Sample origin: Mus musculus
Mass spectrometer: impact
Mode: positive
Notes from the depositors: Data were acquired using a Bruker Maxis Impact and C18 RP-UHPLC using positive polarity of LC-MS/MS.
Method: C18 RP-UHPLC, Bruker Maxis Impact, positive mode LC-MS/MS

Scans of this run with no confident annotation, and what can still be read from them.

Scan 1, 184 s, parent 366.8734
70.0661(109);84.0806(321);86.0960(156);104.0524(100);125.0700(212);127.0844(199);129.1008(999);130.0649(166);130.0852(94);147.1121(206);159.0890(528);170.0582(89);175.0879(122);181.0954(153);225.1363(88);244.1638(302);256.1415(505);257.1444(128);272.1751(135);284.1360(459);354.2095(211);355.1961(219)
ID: By mass alone: 147.1121 C6H15N2O2+, 130.0649 C9H8N+, 86.0960 C5H12N+, 84.0806 C5H10N+, 70.0661 C4H8N+. Commonly read as 130.0649 (indole methylene), 86.0960 (leucine or isoleucine immonium), 84.0806 (lysine or pipecolate immonium), though other structures fit.

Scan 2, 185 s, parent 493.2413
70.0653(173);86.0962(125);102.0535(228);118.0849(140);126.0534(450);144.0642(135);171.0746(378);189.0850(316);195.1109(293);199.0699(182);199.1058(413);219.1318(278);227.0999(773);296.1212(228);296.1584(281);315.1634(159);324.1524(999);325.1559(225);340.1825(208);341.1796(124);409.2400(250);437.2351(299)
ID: By mass alone: 118.0849 C5H12NO2+, 102.0535 C4H8NO2+, 86.0962 C5H12N+, 70.0653 C4H8N+. Commonly read as 70.0653 (proline immonium), though other structures fit.

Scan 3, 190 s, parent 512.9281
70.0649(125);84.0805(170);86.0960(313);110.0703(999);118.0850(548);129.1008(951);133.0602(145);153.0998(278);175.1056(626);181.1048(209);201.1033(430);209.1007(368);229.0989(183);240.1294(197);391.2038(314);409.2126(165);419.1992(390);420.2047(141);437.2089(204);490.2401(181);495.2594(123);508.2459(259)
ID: By mass alone: 118.0850 C5H12NO2+, 86.0960 C5H12N+, 84.0805 C5H10N+, 70.0649 C4H8N+. Commonly read as 86.0960 (leucine or isoleucine immonium), 84.0805 (lysine or pipecolate immonium), though other structures fit.

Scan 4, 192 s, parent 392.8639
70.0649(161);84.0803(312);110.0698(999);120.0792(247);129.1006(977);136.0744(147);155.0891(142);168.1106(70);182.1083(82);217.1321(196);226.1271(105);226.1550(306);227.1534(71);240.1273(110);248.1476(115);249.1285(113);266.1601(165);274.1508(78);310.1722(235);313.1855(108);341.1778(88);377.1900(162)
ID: By mass alone: 84.0803 C5H10N+, 70.0649 C4H8N+. Commonly read as 84.0803 (lysine or pipecolate immonium), 70.0649 (proline immonium), though other structures fit.

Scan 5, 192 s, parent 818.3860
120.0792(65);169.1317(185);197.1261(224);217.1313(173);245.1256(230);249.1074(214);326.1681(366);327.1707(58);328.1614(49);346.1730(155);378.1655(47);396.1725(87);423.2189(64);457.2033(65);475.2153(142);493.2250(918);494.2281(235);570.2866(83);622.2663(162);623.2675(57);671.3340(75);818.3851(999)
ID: C38H56N7O13+; most likely C38H55N7O13 as [M+H]+. No structure assigned. (p = 0.87).
Chance of each structure for C38H55N7O13 [M+H]+: CC(C)C(NC(=O)C1CCCN1)C(=O)NC(CCC(=O)O)C(=O)N1CCCC1C(=O)NC(Cc1ccccc1)C(=O)NC(C(=O)NC(CCC(=O)O)C(=O)O)C(C)O (in silico) 0.19; not listed 0.81
Fragment ions: 818.3851 C38H56N7O13+ precursor; 197.1261 C8H15N5O+•

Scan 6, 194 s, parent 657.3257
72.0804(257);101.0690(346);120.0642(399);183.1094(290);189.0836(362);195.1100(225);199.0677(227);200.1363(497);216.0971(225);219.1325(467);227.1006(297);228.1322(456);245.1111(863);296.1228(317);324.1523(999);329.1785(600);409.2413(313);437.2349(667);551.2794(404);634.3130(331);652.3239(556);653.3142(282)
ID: By mass alone: 120.0642 C4H10NO3+, 72.0804 C4H10N+.

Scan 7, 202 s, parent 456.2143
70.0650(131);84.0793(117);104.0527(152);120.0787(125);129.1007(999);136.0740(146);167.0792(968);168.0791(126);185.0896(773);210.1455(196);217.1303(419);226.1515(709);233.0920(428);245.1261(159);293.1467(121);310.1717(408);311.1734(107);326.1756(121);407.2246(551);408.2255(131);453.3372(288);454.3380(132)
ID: By mass alone: 70.0650 C4H8N+.

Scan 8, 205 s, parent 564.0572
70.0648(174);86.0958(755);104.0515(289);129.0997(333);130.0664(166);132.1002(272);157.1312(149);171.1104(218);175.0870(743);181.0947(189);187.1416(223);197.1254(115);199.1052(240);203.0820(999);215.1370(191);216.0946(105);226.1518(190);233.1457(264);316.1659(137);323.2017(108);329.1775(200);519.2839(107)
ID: By mass alone: 86.0958 C5H12N+, 70.0648 C4H8N+. Commonly read as 86.0958 (leucine or isoleucine immonium), 70.0648 (proline immonium), though other structures fit.

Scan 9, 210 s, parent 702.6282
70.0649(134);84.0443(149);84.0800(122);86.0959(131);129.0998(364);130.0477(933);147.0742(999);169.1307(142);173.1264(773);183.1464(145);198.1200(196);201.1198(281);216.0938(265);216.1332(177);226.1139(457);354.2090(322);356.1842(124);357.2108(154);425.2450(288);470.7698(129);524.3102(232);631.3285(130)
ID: By mass alone: 86.0959 C5H12N+, 84.0800 C5H10N+, 84.0443 C4H6NO+, 70.0649 C4H8N+.

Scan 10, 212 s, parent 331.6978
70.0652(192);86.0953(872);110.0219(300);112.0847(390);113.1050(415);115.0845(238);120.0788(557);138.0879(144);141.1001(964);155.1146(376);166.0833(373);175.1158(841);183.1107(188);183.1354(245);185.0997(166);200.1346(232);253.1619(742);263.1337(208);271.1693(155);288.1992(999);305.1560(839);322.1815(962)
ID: By mass alone: 86.0953 C5H12N+, 70.0652 C4H8N+. Commonly read as 86.0953 (leucine or isoleucine immonium), 70.0652 (proline immonium), though other structures fit.

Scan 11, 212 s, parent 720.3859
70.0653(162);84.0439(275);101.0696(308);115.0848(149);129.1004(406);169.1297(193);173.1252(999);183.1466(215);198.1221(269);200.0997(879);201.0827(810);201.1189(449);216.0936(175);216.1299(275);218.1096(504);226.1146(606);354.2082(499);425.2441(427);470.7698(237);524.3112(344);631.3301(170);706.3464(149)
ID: By mass alone: 101.0696 C4H9N2O+, 84.0439 C4H6NO+, 70.0653 C4H8N+. Commonly read as 84.0439 (glutamate or glutamine fragment), 70.0653 (proline immonium), though other structures fit.

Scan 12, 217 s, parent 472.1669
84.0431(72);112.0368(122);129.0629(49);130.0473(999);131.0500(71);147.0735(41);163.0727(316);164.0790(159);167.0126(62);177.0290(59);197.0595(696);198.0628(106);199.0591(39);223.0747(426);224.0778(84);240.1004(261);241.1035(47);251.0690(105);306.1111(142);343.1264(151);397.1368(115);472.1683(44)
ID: No confident match or formula.

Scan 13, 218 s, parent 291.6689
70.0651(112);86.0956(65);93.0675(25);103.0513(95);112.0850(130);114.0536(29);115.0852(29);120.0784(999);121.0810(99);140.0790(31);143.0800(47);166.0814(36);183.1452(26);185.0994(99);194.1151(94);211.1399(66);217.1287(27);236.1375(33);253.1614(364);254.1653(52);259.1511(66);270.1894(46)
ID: By mass alone: 86.0956 C5H12N+, 70.0651 C4H8N+.

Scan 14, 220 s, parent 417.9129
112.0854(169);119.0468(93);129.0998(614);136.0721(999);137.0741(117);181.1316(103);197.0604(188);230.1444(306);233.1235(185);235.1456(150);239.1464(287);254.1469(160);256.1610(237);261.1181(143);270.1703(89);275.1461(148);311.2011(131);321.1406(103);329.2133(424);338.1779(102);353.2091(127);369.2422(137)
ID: Not annotated.

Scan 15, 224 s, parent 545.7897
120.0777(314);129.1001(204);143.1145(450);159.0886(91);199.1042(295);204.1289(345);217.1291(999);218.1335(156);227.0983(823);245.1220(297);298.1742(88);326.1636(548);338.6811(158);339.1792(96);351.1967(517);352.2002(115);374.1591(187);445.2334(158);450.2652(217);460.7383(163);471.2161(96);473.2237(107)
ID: Not annotated.

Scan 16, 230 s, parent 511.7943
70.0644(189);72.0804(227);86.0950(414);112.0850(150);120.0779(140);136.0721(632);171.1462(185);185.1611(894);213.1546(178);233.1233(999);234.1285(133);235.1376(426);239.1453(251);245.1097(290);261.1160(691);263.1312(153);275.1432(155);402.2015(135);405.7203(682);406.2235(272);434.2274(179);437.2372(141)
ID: By mass alone: 86.0950 C5H12N+, 72.0804 C4H10N+, 70.0644 C4H8N+. Commonly read as 86.0950 (leucine or isoleucine immonium), 70.0644 (proline immonium), though other structures fit.

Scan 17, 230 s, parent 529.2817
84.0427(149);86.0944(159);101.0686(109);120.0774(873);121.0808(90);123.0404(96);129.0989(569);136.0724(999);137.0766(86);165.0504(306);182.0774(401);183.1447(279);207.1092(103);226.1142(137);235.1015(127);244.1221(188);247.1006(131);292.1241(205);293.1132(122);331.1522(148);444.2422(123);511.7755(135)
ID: Not annotated.

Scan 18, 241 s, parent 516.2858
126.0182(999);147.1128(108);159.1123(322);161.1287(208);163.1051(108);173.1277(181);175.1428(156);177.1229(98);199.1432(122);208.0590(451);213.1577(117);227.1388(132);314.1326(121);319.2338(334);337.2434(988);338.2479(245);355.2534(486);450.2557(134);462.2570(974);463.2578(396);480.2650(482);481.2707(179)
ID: Mass differences fit 2 H2O to 480.2650. By mass alone: 126.0182 C5H4NO3+.

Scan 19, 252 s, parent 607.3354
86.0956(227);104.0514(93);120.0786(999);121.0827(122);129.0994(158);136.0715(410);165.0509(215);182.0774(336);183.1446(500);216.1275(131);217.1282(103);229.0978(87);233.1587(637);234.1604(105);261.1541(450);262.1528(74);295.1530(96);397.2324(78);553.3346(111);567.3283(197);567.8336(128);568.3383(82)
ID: By mass alone: 86.0956 C5H12N+. Commonly read as 86.0956 (leucine or isoleucine immonium), though other structures fit.

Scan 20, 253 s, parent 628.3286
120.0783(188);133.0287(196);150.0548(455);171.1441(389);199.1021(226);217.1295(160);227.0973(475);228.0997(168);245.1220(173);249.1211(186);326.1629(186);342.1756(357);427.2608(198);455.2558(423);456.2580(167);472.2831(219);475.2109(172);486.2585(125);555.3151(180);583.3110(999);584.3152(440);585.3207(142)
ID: Not annotated.

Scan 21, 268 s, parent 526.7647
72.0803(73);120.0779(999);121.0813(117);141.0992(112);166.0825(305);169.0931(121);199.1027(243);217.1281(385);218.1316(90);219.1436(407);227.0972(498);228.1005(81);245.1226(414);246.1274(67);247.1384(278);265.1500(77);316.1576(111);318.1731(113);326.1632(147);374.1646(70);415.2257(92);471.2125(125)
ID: By mass alone: 72.0803 C4H10N+.

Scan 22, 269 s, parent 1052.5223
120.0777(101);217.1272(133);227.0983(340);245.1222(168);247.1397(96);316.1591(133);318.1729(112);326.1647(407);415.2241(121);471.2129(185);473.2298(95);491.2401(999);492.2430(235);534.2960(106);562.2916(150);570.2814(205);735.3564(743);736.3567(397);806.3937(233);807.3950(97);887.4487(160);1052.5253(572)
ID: Tentative composition C52H87KNO14S2+. This ion alone may not settle the call. (p = 0.75).
Fragment ions: 1052.5253 C52H87KNO14S2+ precursor; 326.1647 C13H28NO6S+; 318.1729 C15H28NO4S+; 245.1222 C15H19NS+•
